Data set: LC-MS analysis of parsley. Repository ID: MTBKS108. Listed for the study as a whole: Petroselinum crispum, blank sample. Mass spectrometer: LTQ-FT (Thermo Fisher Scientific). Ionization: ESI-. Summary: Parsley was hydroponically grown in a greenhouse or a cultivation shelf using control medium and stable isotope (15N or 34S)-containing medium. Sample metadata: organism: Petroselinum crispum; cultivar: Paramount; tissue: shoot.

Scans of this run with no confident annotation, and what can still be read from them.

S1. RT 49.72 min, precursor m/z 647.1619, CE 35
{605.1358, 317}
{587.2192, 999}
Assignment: Composition C30H31O16-; not identified further. This scan alone may not settle the call. Some main peaks are unassigned, so the spectrum may be mixed.

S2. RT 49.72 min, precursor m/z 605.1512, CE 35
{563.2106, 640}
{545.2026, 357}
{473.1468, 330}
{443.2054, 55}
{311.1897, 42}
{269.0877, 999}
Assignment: Best ion formula, uncertain: C28H29O15-. (p = 0.65).
Assigned peaks: 269.0877 C9H17O9-; 473.1468 C24H25O10-

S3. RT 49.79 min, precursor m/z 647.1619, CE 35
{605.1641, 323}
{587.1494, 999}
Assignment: Composition C30H31O16-; not identified further. This scan alone may not settle the call. Some main peaks are unassigned, so the spectrum may be mixed.

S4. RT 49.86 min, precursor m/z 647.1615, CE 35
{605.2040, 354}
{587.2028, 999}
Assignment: Composition C30H31O16-; not identified further. This scan alone may not settle the call. Some main peaks are unassigned, so the spectrum may be mixed.

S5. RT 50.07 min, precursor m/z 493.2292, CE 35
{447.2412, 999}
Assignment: Best ion formula, uncertain: C22H37O12-. This scan alone may not settle the call. Some main peaks are unassigned, so the spectrum may be mixed.

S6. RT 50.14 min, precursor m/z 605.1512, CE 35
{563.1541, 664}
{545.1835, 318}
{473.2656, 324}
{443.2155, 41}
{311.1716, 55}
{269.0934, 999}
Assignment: Best ion formula, uncertain: C28H29O15-. This scan alone may not settle the call. Some main peaks are unassigned, so the spectrum may be mixed.

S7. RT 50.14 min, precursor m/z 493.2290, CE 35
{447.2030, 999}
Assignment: Best ion formula, uncertain: C22H37O12-. This scan alone may not settle the call. Some main peaks are unassigned, so the spectrum may be mixed.

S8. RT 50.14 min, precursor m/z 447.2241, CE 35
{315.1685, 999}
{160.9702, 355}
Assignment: Best ion formula, uncertain: C21H35O10-. Another ion of the same compound would help confirm this.

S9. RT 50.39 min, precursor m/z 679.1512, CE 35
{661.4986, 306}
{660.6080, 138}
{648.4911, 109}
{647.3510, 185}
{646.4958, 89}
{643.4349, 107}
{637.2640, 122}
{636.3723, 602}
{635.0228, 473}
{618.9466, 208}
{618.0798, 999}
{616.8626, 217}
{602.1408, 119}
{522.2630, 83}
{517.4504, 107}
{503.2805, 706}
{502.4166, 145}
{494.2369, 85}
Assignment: Best ion formula, uncertain: C30H31O18-. Some main peaks are unassigned, so the spectrum may be mixed.

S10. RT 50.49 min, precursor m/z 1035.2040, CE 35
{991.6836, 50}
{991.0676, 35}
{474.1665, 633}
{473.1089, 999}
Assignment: Best ion formula, uncertain: C48H43O26-. (p = 0.71).
Assigned peaks: 473.1089 C23H21O11-; 474.1665 C28H26O7-•

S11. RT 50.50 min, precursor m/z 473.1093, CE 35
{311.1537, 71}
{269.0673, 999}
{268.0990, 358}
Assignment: Best ion formula, uncertain: C23H21O11-. Possibly formed in the source. (p = 0.71).
Assigned peaks: 269.0673 C12H13O7-

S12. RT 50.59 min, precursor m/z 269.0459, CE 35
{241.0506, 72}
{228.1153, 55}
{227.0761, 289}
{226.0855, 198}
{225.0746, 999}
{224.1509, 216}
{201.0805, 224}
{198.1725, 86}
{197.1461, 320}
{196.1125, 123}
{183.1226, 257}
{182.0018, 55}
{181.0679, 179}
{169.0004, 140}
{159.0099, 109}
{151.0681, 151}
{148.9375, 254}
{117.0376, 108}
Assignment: Best ion formula, uncertain: C15H9O5-. This scan alone may not settle the call.

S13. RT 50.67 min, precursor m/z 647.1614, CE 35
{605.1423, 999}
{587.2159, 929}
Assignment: Best ion formula, uncertain: C30H31O16-. This scan alone may not settle the call. Some main peaks are unassigned, so the spectrum may be mixed.

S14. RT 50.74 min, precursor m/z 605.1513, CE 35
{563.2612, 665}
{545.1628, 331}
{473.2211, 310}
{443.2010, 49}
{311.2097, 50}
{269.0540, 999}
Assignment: Composition C28H29O15-; not identified further. This scan alone may not settle the call.

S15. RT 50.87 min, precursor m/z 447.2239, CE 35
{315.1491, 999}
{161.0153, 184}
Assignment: Best ion formula, uncertain: C21H35O10-. This scan alone may not settle the call. Some main peaks are unassigned, so the spectrum may be mixed.

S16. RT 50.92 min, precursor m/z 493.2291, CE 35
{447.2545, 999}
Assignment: Best ion formula, uncertain: C22H37O12-. Another ion of the same compound would help confirm this. Some main peaks are unassigned, so the spectrum may be mixed.

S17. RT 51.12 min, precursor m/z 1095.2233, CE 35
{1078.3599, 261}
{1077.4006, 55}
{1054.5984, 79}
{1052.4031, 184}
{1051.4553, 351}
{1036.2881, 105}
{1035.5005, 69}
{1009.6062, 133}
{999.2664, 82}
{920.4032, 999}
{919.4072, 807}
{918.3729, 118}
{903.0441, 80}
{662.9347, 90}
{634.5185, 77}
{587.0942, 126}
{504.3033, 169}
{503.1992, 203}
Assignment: Best ion formula, uncertain: C50H47O28-. Another ion of the same compound would help confirm this. Some main peaks are unassigned, so the spectrum may be mixed.

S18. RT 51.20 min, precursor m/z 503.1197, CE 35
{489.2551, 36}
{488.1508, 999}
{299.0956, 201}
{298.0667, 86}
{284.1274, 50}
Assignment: Best ion formula, uncertain: C24H23O12-. This scan alone may not settle the call. Some main peaks are unassigned, so the spectrum may be mixed.

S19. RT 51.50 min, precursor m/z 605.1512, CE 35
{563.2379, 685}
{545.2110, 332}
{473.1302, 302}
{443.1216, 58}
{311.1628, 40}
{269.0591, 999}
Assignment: Composition C28H29O15-; not identified further. This scan alone may not settle the call.

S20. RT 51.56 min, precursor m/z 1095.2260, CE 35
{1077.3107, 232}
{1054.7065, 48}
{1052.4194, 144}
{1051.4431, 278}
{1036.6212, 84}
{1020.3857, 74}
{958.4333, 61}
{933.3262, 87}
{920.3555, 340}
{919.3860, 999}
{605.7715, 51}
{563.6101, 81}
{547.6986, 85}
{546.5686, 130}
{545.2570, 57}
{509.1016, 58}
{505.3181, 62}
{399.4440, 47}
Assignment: Best ion formula, uncertain: C50H47O28-. Some main peaks are unassigned, so the spectrum may be mixed.

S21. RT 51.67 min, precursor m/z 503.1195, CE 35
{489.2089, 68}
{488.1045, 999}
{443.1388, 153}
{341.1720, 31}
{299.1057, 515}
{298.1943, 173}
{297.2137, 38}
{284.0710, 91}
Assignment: Best ion formula, uncertain: C24H23O12-. This scan alone may not settle the call. Some main peaks are unassigned, so the spectrum may be mixed.

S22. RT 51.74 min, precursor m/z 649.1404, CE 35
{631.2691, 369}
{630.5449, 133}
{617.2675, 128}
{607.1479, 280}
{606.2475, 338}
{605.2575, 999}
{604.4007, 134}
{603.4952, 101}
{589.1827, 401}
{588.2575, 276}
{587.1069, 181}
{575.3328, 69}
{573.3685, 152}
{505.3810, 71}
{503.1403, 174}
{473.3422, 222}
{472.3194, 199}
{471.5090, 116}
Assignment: Best ion formula, uncertain: C29H29O17-. Some main peaks are unassigned, so the spectrum may be mixed.

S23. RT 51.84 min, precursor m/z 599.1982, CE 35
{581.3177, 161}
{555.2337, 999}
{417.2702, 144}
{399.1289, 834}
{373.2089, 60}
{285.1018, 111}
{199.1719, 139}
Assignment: Best ion formula, uncertain: C27H35O15-. This scan alone may not settle the call. Some main peaks are unassigned, so the spectrum may be mixed.

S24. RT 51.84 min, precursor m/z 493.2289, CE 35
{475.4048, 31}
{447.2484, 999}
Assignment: Best ion formula, uncertain: C22H37O12-. This scan alone may not settle the call. Some main peaks are unassigned, so the spectrum may be mixed.

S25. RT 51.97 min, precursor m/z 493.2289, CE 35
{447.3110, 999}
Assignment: Best ion formula, uncertain: C22H37O12-. This scan alone may not settle the call. Some main peaks are unassigned, so the spectrum may be mixed.
